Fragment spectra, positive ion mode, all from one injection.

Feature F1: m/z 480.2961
442.3534;100%
431.2482;34%
413.2344;34%
225.1484;55% "C13H21O3+"
221.1171;62% "C13H17O3+"
207.1380;45% "C13H19O2+"
193.1226;54% "C12H17O2+"
175.1120;41% "C12H15O+"
161.0964;36% "C11H13O+"
151.1120;73% "C10H15O+"
149.0963;34% "C10H13O+"
147.1171;49% "C11H15+"
144.1022;29%
135.0805;28% "C9H11O+"
133.1013;70% "C10H13+"
131.0857;33% "C10H11+"
119.0857;34% "C9H11+"
105.0700;29% "C8H9+"
Annotation?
Ion formula C26H42NO7+; adduct and structure open. Retention 10.2 min.

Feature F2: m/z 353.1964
279.1746;57%
211.1122;56%
183.1173;51% "C14H15+"
149.0964;68% "C10H13O+"
147.0807;55% "C10H11O+"
145.1014;55% "C11H13+"
133.1014;61% "C10H13+"
131.0856;47% "C10H11+"
129.0911;100% "C7H13O2+"
123.0807;50% "C8H11O+"
121.1012;47% "C9H13+"
119.0858;55% "C9H11+"
109.1014;49% "C8H13+"
107.0858;72% "C8H11+"
105.0700;48% "C8H9+"
95.0857;57% "C7H11+"
93.0701;56% "C7H9+"
81.0701;50% "C6H9+"
What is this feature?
C19H29O6+; most likely C19H28O6 as [M+H]+. No structure assigned. Retention 10.3 min.

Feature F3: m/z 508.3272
428.3377;100%
298.0654;41%
267.1230;43% "C14H19O5+"
237.1487;48% "C14H21O3+"
235.0968;21% "C13H15O4+"
207.1018;37% "C12H15O3+"
193.1225;45% "C12H17O2+"
193.0862;34% "C11H13O3+"
175.1120;17% "C12H15O+"
151.1120;95% "C10H15O+"
149.0963;12% "C10H13O+"
147.1170;14% "C11H15+"
147.0806;10% "C10H11O+"
144.1021;80%
133.1013;24% "C10H13+"
107.0857;10% "C8H11+"
104.1071;14%
93.0701;12% "C7H9+"
Annotation?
Ion formula C28H46NO7+; adduct and structure open. Retention 10.3 min.

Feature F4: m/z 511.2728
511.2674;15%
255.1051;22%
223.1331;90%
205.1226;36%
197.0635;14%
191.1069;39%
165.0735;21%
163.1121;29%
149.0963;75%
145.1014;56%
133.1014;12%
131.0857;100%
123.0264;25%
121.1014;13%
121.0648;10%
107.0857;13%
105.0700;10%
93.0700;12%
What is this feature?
Tentative formulas, best first: C27H43O7S+ 0.81. The first would be C27H42O7S as [M+H]+. Assuming C27H43O7S+: fragments: 255.1051 C13H19O3S+, 223.1331 C13H19O3+, 205.1226 C13H17O2+, 197.0635 C10H13O2S+, 191.1069 C12H15O2+, 165.0735 C10H13S+, 163.1121 C11H15O+, 149.0963 C10H13O+, 145.1014 C11H13+, 133.1014 C10H13+, 131.0857 C10H11+, 123.0264 C7H7S+, 121.1014 C9H13+, 121.0648 C8H9O+, 107.0857 C8H11+, 105.0700 C8H9+, 93.0700 C7H9+. Retention 10.4 min.

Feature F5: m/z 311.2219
297.2061;36% "C17H29O4+ (CH2 lost)"
279.1970;38%
251.2012;37% "C16H27O2+ (C2H4O2 lost)"
241.1227;100%
233.1903;15% "C16H25O+ (C2H6O3 lost)"
145.1014;12% "C11H13+"
135.1171;10% "C10H15+"
133.1016;13% "C10H13+"
131.0856;11% "C10H11+"
125.0599;14% "C7H9O2+"
123.1171;10% "C9H15+"
121.1012;14% "C9H13+"
109.1014;16% "C8H13+"
107.0856;12% "C8H11+"
99.0806;10% "C6H11O+"
95.0857;18% "C7H11+"
93.0701;10% "C7H9+"
81.0702;18% "C6H9+"
Best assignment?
Ion formula C18H31O4+; adduct and structure open. Retention 10.4 min.

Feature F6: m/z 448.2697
329.1391;6%
223.1331;3%
215.1434;100% "C15H19O+"
207.1016;4% "C12H15O3+"
197.0810;20% "C10H13O4+"
193.1222;4%
191.1432;81% "C13H19O+"
165.0549;12% "C9H9O3+"
163.1121;4%
151.1119;4% "C10H15O+"
147.1170;4% "C11H15+"
145.1015;3%
145.0650;69% "C10H9O+"
137.0599;7% "C8H9O2+"
133.1013;6% "C10H13+"
131.0857;4%
107.0856;4%
93.0701;4%
What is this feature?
Tentative composition C25H38NO6+. Retention 10.4 min.

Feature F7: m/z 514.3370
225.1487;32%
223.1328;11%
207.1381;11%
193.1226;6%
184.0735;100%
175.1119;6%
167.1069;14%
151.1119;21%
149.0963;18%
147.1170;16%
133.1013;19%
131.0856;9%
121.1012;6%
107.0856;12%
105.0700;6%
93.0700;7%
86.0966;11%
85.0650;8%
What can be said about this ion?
Low-mass fragments fit 167.1069 C10H15O2+, 151.1119 C10H15O+, 149.0963 C10H13O+, 147.1170 C11H15+, 133.1013 C10H13+, 131.0856 C10H11+, 121.1012 C9H13+, 107.0856 C8H11+, 105.0700 C8H9+, 93.0700 C7H9+, 86.0966 C5H12N+, 85.0650 C5H9O+. Retention 10.4 min.

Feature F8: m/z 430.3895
430.3892;27% "C25H52NO4+ precursor"
311.2949;100% "C20H39O2+"
297.2790;4% "C19H37O2+"
225.1488;20% "C13H21O3+"
207.1380;7% "C13H19O2+"
193.1226;4% "C12H17O2+"
175.1122;5% "C12H15O+"
157.0861;6% "C8H13O3+"
151.1120;15% "C10H15O+"
147.1171;10% "C11H15+"
133.1014;12% "C10H13+"
113.0598;32% "C6H9O2+"
109.0649;4%
107.0857;4%
105.0701;4%
97.0650;11% "C6H9O+"
95.0856;4% "C7H11+"
93.0700;4%
What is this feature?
Tentative composition C25H52NO4+. Retention 10.5 min.

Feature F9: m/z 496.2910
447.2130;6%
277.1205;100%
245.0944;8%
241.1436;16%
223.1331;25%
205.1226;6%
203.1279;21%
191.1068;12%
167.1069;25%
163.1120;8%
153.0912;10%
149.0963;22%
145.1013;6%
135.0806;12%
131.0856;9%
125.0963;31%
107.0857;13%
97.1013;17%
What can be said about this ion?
Low-mass fragments fit 167.1069 C10H15O2+, 163.1120 C11H15O+, 153.0912 C9H13O2+, 149.0963 C10H13O+, 145.1013 C11H13+, 135.0806 C9H11O+, 131.0856 C10H11+, 125.0963 C8H13O+, 107.0857 C8H11+, 97.1013 C7H13+. Retention 10.5 min.

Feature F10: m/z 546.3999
529.3745;20% "C29H53O8+ (NH3 lost)"
403.2330;19% "C20H35O8+"
291.2323;37% "C19H31O2+"
247.2060;25% "C17H27O+"
209.1172;13% "C12H17O3+"
177.1124;18%
165.0912;26% "C10H13O2+"
163.1120;10% "C11H15O+"
149.0963;21% "C10H13O+"
147.0806;17% "C10H11O+"
133.1009;10% "C10H13+"
133.0861;69%
131.0857;11% "C10H11+"
121.0649;42% "C8H9O+"
93.0702;11% "C7H9+"
89.0599;100%
87.0443;12% "C4H7O2+"
85.1014;21% "C6H13+"
Which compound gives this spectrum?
[M+NH4]+ of C29H52O8; a weak lead is CCCCCCCCCc1ccc(OCCOCCOCCOCCOCCOCCOCCO)cc1 or something close to it. Retention 10.6 min.
Structure candidates for C29H52O8 [M+NH4]+, most likely first: 23% CCCCCCCCCc1ccc(OCCOCCOCCOCCOCCOCCOCCO)cc1; 11% CCCCCCC(C)(C)c1ccc(OCCOCCOCCOCCOCCOCCOCCO)cc1; 5% CCCCCCCCCc1ccccc1OCCOCCOCCOCCOCCOCCOCCO; 4% CCC(C)CCC(CC)c1ccc(OCCOCCOCCOCCOCCOCCOCCO)cc1; 57% something else

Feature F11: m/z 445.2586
445.2569;36% "C26H37O6+ precursor"
413.2326;27% "C25H33O5+ (CH4O lost)"
381.2070;18% "C24H29O4+ (C2H8O2 lost)"
371.2224;100% "C23H31O4+ (C3H6O2 lost)"
353.2122;21% "C23H29O3+ (C3H8O3 lost)"
339.1959;23% "C22H27O3+"
321.1859;35%
317.1754;49% "C19H25O4+"
297.1853;26% "C20H25O2+"
285.1491;60% "C18H21O3+"
279.1749;30% "C20H23O+"
243.1381;18% "C16H19O2+"
225.1279;46% "C16H17O+"
201.1276;34% "C14H17O+"
177.1277;84% "C12H17O+"
175.1120;25% "C12H15O+"
147.1173;19% "C11H15+"
133.1013;20% "C10H13+"
What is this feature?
Tentative composition C26H37O6+. Retention 10.6 min.

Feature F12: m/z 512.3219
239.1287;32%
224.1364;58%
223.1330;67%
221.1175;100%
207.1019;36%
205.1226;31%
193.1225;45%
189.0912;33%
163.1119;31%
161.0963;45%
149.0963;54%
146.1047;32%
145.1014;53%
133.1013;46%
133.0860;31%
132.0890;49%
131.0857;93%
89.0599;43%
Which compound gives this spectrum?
Tentative formulas, best first: C27H46NO8+ 0.42. Low-mass fragments fit 163.1119 C11H15O+, 149.0963 C10H13O+, 145.1014 C11H13+, 133.1013 C10H13+, 133.0860 C6H13O3+, 131.0857 C10H11+, 89.0599 C4H9O2+. Commonly read as 133.0860 (polyethylene glycol unit), 89.0599 (polyethylene glycol unit), though other structures fit. Retention 10.7 min.

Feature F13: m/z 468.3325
283.1756;51%
227.1645;100% "C13H23O3+"
209.1541;14% "C13H21O2+"
177.1123;16%
169.1225;16% "C10H17O2+"
155.1069;79% "C9H15O2+"
151.1119;23% "C10H15O+"
135.1170;17% "C10H15+"
133.1013;32% "C10H13+"
133.0860;50%
123.1170;25% "C9H15+"
115.0755;13% "C6H11O2+"
113.0962;16% "C7H13O+"
109.1014;32% "C8H13+"
107.0857;15% "C8H11+"
97.0650;14% "C6H9O+"
95.0857;19% "C7H11+"
89.0599;79%
Annotation?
Tentative composition C26H46NO6+. Retention 10.7 min.

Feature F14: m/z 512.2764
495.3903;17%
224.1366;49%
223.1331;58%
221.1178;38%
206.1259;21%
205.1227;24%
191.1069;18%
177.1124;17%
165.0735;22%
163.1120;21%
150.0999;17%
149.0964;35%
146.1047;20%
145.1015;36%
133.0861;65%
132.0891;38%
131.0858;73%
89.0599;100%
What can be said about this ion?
Tentative formulas, best first: C28H38N3O6+ 0.44. Low-mass fragments fit 163.1120 C11H15O+, 149.0964 C10H13O+, 145.1015 C11H13+, 133.0861 C6H13O3+, 131.0858 C10H11+, 89.0599 C4H9O2+. Commonly read as 133.0861 (polyethylene glycol unit), 89.0599 (polyethylene glycol unit), though other structures fit. Retention 10.8 min.

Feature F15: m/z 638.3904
397.2227;38% "C21H33O7+"
365.1964;100% "C20H29O6+"
305.1751;53% "C18H25O4+"
287.1644;25% "C18H23O3+"
223.1330;25% "C13H19O3+"
213.1281;27% "C15H17O+"
207.1382;19% "C13H19O2+"
151.1121;15% "C10H15O+"
149.0963;42% "C10H13O+"
147.1168;23% "C11H15+"
145.1016;21% "C11H13+"
137.0966;25% "C9H13O+"
133.1015;23% "C10H13+"
131.0855;29% "C10H11+"
123.0803;27% "C8H11O+"
117.0545;40% "C5H9O3+"
95.0492;16% "C6H7O+"
83.0492;27% "C5H7O+"
Identity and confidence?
Tentative composition C34H56NO10+. Retention 11.1 min.

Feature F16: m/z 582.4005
323.2222;33% "C19H31O4+"
309.2061;15% "C18H29O4+"
291.1957;59% "C18H27O3+"
279.1970;17%
277.1797;20% "C17H25O3+"
273.1847;20% "C18H25O2+"
259.1696;100% "C17H23O2+"
241.1591;43% "C17H21O+"
231.1754;38% "C16H23O+"
213.1639;22% "C16H21+"
205.1223;21% "C13H17O2+"
161.0963;19% "C11H13O+"
159.1168;16% "C12H15+"
151.1118;17% "C10H15O+"
133.1012;22% "C10H13+"
115.0754;28% "C6H11O2+"
85.0649;62% "C5H9O+"
81.0702;84% "C6H9+"
Annotation?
Tentative composition C32H56NO8+. Retention 11.1 min.

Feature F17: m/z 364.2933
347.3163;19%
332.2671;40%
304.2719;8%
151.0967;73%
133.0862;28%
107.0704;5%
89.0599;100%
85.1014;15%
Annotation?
C23H39O3+; most likely C23H38O3 as [M+H]+. No structure assigned. The selected precursor is its M+1 isotope peak. Retention 11.2 min.

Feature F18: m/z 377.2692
377.2700;14% "C23H37O4+ precursor"
356.8404;4%
345.2434;36% "C22H33O3+ (CH4O lost)"
315.9736;5%
315.9111;6%
315.8678;5%
289.2163;100% "C19H29O2+ (C4H8O2 lost)"
261.1846;14% "C17H25O2+"
231.1601;9% "C12H23O4+"
191.1069;5% "C12H15O2+"
181.1589;4% "C12H21O+"
163.1128;5% "C11H15O+"
163.0765;4% "C10H11O2+"
149.0239;4% "C8H5O3+"
135.1171;5% "C10H15+"
95.0855;3%
81.0703;4% "C6H9+"
80.8860;4%
What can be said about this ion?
C23H37O4+; most likely C23H36O4 as [M+H]+. No structure assigned. This scan alone may not settle the call. Retention 11.4 min.

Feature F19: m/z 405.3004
405.2997;23% "C25H41O4+ precursor"
373.2744;51% "C24H37O3+ (CH4O lost)"
315.9008;8%
289.2167;100% "C19H29O2+"
259.1903;33% "C14H27O4+"
220.1775;8%
203.1435;22% "C14H19O+"
191.1068;30% "C12H15O2+"
181.1587;13% "C12H21O+"
177.1271;11% "C12H17O+"
173.1326;15% "C13H17+"
163.1481;24% "C12H19+"
121.1011;9% "C9H13+"
119.0862;9% "C9H11+"
107.0855;13% "C8H11+"
95.0856;15% "C7H11+"
85.0650;12% "C5H9O+"
81.0701;16% "C6H9+"
Which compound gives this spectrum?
C25H41O4+; most likely C25H40O4 as [M+H]+. No structure assigned. Retention 11.7 min.

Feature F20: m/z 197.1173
197.1173;85% "C11H17O3+ precursor"
180.0882;12%
179.1069;90% "C11H15O2+ (H2O lost)"
165.0549;71%
161.0963;29% "C11H13O+ (2 H2O lost)"
151.1122;10% "C10H15O+ (CH2O2 lost)"
151.0756;11% "C9H11O2+ (C2H6O lost)"
137.0963;16% "C9H13O+ (C2H4O2 lost)"
137.0599;100% "C8H9O2+ (C3H8O lost)"
135.1170;42% "C10H15+ (CH2O3 lost)"
133.1014;34% "C10H13+ (CH2O2 + H2O lost)"
123.0808;11% "C8H11O+ (C3H6O2 lost)"
109.0650;53% "C7H9O+ (C4H8O2 lost)"
107.0857;31% "C8H11+ (C3H6O3 lost)"
95.0494;19% "C6H7O+"
93.0700;14% "C7H9+"
91.0544;19% "C7H7+"
81.0702;15% "C6H9+"
Identity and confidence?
Tentatively Loliolide, CC1(C)CC(O)CC2(C)OC(=O)C=C12 (C11H16O3, [M+H]+). Retention 14.0 min.
Structure candidates for C11H16O3 [M+H]+, most likely first: 61% Loliolide, CC1(C)CC(O)CC2(C)OC(=O)C=C12; 39% something else

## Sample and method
Source given for the study: Ocean Environmental Samples
Mass spectrometer: Q Exactive
Method: Q Exactive
Setting: ocean, CCE P2107 cruise
Data set: 220420 CCEP2107JA EnvMetabOrbi
Keywords: Ocean
